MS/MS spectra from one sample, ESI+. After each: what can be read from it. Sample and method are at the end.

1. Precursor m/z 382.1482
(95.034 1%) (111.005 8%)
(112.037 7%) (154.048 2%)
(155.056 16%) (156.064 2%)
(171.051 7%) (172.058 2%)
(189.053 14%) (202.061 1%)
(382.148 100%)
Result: Ranked ion formulas (unconfirmed): C16H25NNaO8+ (100% of fragment height). Eluted at 94 s.

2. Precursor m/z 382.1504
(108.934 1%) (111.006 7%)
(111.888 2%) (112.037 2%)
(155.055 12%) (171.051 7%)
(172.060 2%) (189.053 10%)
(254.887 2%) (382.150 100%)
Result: Ion formula probably C18H24NO8+. This ion alone may not settle the call. Eluted at 102 s.

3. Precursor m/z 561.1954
(137.060 6%)[C8H9O2+] (203.053 100%)[C6H12NaO6+]
(381.131 14%)[C20H22NaO6+ (loss of C6H12O6)] (561.194 46%)[C26H34NaO12+ (precursor)]
Result: Likely Tanegoside (Not validated), COc1cc(C2OCC(C(OC3OC(CO)C(O)C(O)C3O)c3ccc(O)c(OC)c3)C2CO)ccc1O or a close isomer (C26H34O12, [M+Na]+). Likely class: Lignan glycosides. (p = 0.86). Eluted at 113 s.
Chance of each structure for C26H34O12 [M+Na]+: Tanegoside (Not validated), COc1cc(C2OCC(C(OC3OC(CO)C(O)C(O)C3O)c3ccc(O)c(OC)c3)C2CO)ccc1O: 0.18; something else: 0.82

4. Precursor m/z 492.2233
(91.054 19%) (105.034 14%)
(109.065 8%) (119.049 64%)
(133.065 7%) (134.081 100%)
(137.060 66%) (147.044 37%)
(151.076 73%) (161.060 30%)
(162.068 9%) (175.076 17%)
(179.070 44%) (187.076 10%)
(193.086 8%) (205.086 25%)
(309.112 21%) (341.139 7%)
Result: Ranked ion formulas (unconfirmed): C25H34NO9+ (95% of fragment height). If right, neutral C25H30O9, [M+NH4]+. If C25H34NO9+: main product ions: 341.139 C20H21O5+, 205.086 C12H13O3+, 193.086 C11H13O3+, 187.076 C12H11O2+, 179.070 C10H11O3+, 175.076 C11H11O2+, 161.060 C10H9O2+, 151.076 C9H11O2+, 147.044 C9H7O2+, 137.060 C8H9O2+, 133.065 C9H9O+, 119.049 C8H7O+, 109.065 C7H9O+, 105.034 C7H5O+, 91.054 C7H7+. Eluted at 121 s.

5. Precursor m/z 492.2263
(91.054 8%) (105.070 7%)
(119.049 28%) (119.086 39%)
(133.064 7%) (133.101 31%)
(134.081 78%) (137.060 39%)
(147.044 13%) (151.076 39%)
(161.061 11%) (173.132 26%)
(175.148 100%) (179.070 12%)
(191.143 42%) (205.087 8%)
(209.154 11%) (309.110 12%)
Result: Small ions: 173.132 C13H17+, 134.081 C5H12NO3+, 133.101 C10H13+, 119.086 C9H11+, 105.070 C8H9+, 91.054 C7H7+. Eluted at 126 s.

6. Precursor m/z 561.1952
(78.111 2%) (103.003 1%)
(131.049 2%)[C9H7O+] (134.916 2%)
(185.042 4%)[C6H10NaO5+] (185.058 3%)[C10H10NaO2+]
(201.037 2%)[C6H10NaO6+] (202.060 15%)[C10H11NaO3+•]
(203.053 39%)[C6H12NaO6+] (331.026 3%)[C10H12NaO11+]
(351.122 2%)[C19H20NaO5+] (381.132 3%)[C20H22NaO6+ (loss of C6H12O6)]
(561.193 100%)[C26H34NaO12+ (precursor)]
Result: Tentatively COc1cc(C(OC2OC(CO)C(O)C(O)C2O)C(CO)Oc2ccc(C=CCO)cc2OC)ccc1O or a related isomer (C26H34O12, [M+Na]+). (p = 0.52). Eluted at 131 s.
Chance of each structure for C26H34O12 [M+Na]+: COc1cc(C(OC2OC(CO)C(O)C(O)C2O)C(CO)Oc2ccc(C=CCO)cc2OC)ccc1O: 0.17; COc1ccc(C(OC2OC(CO)C(O)C(O)C2O)C(CO)Oc2ccc(C=CCO)cc2OC)cc1O: 0.04; something else: 0.79

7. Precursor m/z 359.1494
(91.054 5%)[C7H7+] (119.049 20%)[C8H7O+]
(131.049 14%)[C9H7O+] (133.065 7%)[C9H9O+]
(137.060 100%)[C8H9O2+] (147.044 18%)[C9H7O2+]
(149.060 17%)[C9H9O2+] (151.076 15%)[C9H11O2+]
(161.060 33%)[C10H9O2+ (loss of C10H14O4)] (162.068 16%)[C10H10O2+•]
(175.076 40%)[C11H11O2+ (loss of C9H12O4)] (187.075 16%)[C12H11O2+ (loss of C8H12O4)]
(193.087 6%)[C11H13O3+ (loss of C9H10O3)] (205.086 15%)[C12H13O3+ (loss of C8H10O3)]
(219.080 5%) (279.102 5%)[C18H15O3+ (loss of C2H8O3)]
(291.102 4%)[C19H15O3+ (loss of CH8O3)] (309.112 6%)[C19H17O4+ (loss of CH6O2)]
Result: [M+H-H2O]+ of C20H24O7; best candidate, uncertain: COc1cc(C(O)C(CO)Oc2ccc(C=CCO)cc2OC)ccc1O. (p = 0.59). Eluted at 149 s.
Chance of each structure for C20H24O7 [M+H-H2O]+: COc1cc(C(O)C(CO)Oc2ccc(C=CCO)cc2OC)ccc1O: 0.59; something else: 0.41

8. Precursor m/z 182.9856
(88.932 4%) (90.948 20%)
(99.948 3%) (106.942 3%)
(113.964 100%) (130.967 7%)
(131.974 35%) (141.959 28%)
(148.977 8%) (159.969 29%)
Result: Reads as inorganic or metal-containing ion. (p = 0.80). Eluted at 269 s.

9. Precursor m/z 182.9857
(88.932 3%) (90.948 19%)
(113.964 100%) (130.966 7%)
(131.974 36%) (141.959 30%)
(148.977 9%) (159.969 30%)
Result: Reads as inorganic or metal-containing ion. (p = 0.80). Eluted at 274 s.

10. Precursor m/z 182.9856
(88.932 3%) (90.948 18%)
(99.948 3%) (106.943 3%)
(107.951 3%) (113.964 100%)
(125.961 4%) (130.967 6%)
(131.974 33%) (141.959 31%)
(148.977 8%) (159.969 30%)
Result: Reads as inorganic or metal-containing ion. (p = 0.80). Eluted at 279 s.

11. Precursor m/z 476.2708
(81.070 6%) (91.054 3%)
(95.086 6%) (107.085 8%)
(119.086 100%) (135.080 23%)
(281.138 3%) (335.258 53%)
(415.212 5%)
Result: Small ions: 135.080 C9H11O+, 119.086 C9H11+, 107.085 C8H11+, 95.086 C7H11+, 81.070 C6H9+. Eluted at 289 s.

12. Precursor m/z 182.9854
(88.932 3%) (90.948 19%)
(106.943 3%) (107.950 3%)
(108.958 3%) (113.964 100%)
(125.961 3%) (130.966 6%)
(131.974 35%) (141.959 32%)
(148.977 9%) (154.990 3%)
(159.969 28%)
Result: Reads as inorganic or metal-containing ion. (p = 0.80). Eluted at 290 s.

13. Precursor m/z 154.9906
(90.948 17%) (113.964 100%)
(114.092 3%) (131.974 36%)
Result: Reads as inorganic or metal-containing ion. (p = 0.80). Eluted at 292 s.

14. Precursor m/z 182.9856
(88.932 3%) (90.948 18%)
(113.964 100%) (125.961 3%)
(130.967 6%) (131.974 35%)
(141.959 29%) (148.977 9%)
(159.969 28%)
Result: Reads as inorganic or metal-containing ion. (p = 0.80). Eluted at 295 s.

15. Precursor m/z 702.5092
(79.054 7%)[C6H7+] (81.070 13%)[C6H9+]
(83.086 4%) (91.054 3%)
(93.070 13%)[C7H9+] (95.086 22%)[C7H11+]
(107.085 3%) (121.101 8%)[C9H13+]
(169.026 7%)[C4H10O5P+] (317.248 3%)
(573.398 4%) (573.488 100%)[C37H65O4+ (loss of CH8NO4P)]
Result: Tentatively CCC=CCC=CCC=CCCCCCCCC(=O)OC(COC(=O)CCCCCCCCCCCCCCC)COP(=O)(O)OC or a related isomer (C38H69O8P, [M+NH4]+). Likely class: Glycerophospholipids. (p = 0.61). Eluted at 296 s.
Chance of each structure for C38H69O8P [M+NH4]+: CCC=CCC=CCC=CCCCCCCCC(=O)OC(COC(=O)CCCCCCCCCCCCCCC)COP(=O)(O)OC: 0.61; CCC=CCC=CCC=CCCCCCCCC(=O)OCC(COP(=O)(O)OC)OC(=O)CCCCCCCCCCCCCCC (in silico): 0.04; something else: 0.35

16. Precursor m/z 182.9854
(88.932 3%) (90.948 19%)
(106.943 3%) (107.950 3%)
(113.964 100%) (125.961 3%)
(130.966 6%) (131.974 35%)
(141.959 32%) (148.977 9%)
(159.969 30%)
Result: Reads as inorganic or metal-containing ion. (p = 0.80). Eluted at 301 s.

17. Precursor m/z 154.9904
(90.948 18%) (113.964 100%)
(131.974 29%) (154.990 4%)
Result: Reads as inorganic or metal-containing ion. (p = 0.80). Eluted at 303 s.

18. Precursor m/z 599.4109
(81.070 23%)[C6H9+] (95.086 24%)[C7H11+]
(105.070 27%)[C8H9+] (107.086 31%)[C8H11+]
(119.086 39%)[C9H11+] (121.101 48%)[C9H13+]
(133.101 33%)[C10H13+] (145.101 28%)[C11H13+]
(157.101 34%)[C12H13+] (159.118 22%)[C12H15+]
(165.091 41%)[C10H13O2+] (167.107 25%)[C10H15O2+]
(171.117 28%)[C13H15+] (183.117 28%)[C14H15+]
(221.154 53%)[C14H21O2+] (233.153 53%)[C15H21O2+]
(507.348 60%)[C33H47O4+ (loss of C7H8)] (599.408 100%)[C40H55O4+ (precursor)]
Result: Ion formula probably C40H55O4+. (p = 0.79). Eluted at 306 s.

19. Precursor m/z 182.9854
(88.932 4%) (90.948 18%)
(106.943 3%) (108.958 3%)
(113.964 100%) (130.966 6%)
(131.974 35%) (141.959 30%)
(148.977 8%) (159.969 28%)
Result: Reads as inorganic or metal-containing ion. (p = 0.80). Eluted at 306 s.

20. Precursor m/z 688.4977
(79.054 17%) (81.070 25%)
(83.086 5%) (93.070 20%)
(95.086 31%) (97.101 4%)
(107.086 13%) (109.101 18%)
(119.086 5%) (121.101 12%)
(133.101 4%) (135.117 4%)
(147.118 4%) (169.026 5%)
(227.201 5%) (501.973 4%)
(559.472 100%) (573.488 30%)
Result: Small ions: 121.101 C9H13+, 109.101 C8H13+, 107.086 C8H11+, 95.086 C7H11+, 93.070 C7H9+, 83.086 C6H11+, 81.070 C6H9+, 79.054 C6H7+. Eluted at 308 s.

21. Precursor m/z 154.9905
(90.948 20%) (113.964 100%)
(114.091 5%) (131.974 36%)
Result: Reads as inorganic or metal-containing ion. (p = 0.80). Eluted at 311 s.

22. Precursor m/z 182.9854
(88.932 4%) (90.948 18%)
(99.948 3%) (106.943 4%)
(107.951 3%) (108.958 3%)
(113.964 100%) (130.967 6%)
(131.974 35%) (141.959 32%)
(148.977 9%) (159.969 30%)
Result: Reads as inorganic or metal-containing ion. (p = 0.80). Eluted at 311 s.

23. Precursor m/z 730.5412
(81.070 28%)[C6H9+] (83.086 7%)[C6H11+]
(85.101 6%)[C6H13+] (91.054 5%)[C7H7+]
(93.070 7%)[C7H9+] (95.086 28%)[C7H11+]
(105.070 6%)[C8H9+] (107.086 7%)[C8H11+]
(109.101 11%)[C8H13+] (113.000 5%)[CH6O4P+]
(121.101 6%)[C9H13+] (157.835 5%)
(161.132 7%)[C12H17+] (169.026 11%)[C4H10O5P+]
(184.073 35%)[C5H15NO4P+] (573.489 41%)[C37H65O4+ (loss of C3H12NO4P)]
(601.518 100%)[C39H69O4+ (loss of CH8NO4P)] (681.005 6%)
Result: C40H77NO8P+; most likely C40H76NO8P as [M+H]+. No structure assigned. Likely class: Glycerophospholipids. (p = 0.88). Eluted at 312 s.
Chance of each structure for C40H73O8P [M+NH4]+: CCC=CCC=CCC=CCCCCCCCC(=O)OC(COC(=O)CCCCCCCCCCCCCCCCC)COP(=O)(O)OC: 0.19; something else: 0.81

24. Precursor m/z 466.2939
(81.070 13%)[C6H9+] (83.086 6%)[C6H11+]
(93.070 5%)[C7H9+] (95.086 15%)[C7H11+]
(109.101 7%)[C8H13+] (113.000 20%)[CH6O4P+]
(119.086 6%)[C9H11+] (123.117 6%)[C9H15+]
(169.026 34%)[C4H10O5P+] (263.237 3%)
(337.274 100%)[C21H37O3+ (loss of CH8NO4P)]
Result: Tentatively CCCCCC=CCC=CCCCCCCCC(=O)OCC(O)COP(=O)(O)OC or a related isomer (C22H41O7P, [M+NH4]+). (p = 0.52). Eluted at 315 s.
Chance of each structure for C22H41O7P [M+NH4]+: CCCCCC=CCC=CCCCCCCCC(=O)OCC(O)COP(=O)(O)OC: 0.52; CCCCCC=CCC=CCCCCCCCC(=O)OC(CO)COP(=O)(O)OC (in silico): 0.04; something else: 0.44

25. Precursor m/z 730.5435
(79.055 6%)[C6H7+] (81.070 22%)[C6H9+]
(83.086 5%)[C6H11+] (85.101 4%)[C6H13+]
(93.070 12%)[C7H9+] (95.086 22%)[C7H11+]
(97.101 3%) (107.085 8%)[C8H11+]
(109.101 5%)[C8H13+] (121.101 7%)[C9H13+]
(135.117 5%)[C10H15+] (169.026 13%)[C4H10O5P+]
(184.073 21%)[C5H15NO4P+] (210.246 3%)
(334.134 3%) (503.073 4%)
(573.489 29%)[C37H65O4+ (loss of C3H12NO4P)] (601.519 100%)[C39H69O4+ (loss of CH8NO4P)]
Result: Ion formula probably C40H77NO8P+. (p = 0.55). Eluted at 315 s.

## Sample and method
Organism or sample type: Cucumis melo
MS platform: Q Exactive
Material: stem 1
Treatment: Pseudomonas 3610
Title: bacterized plants
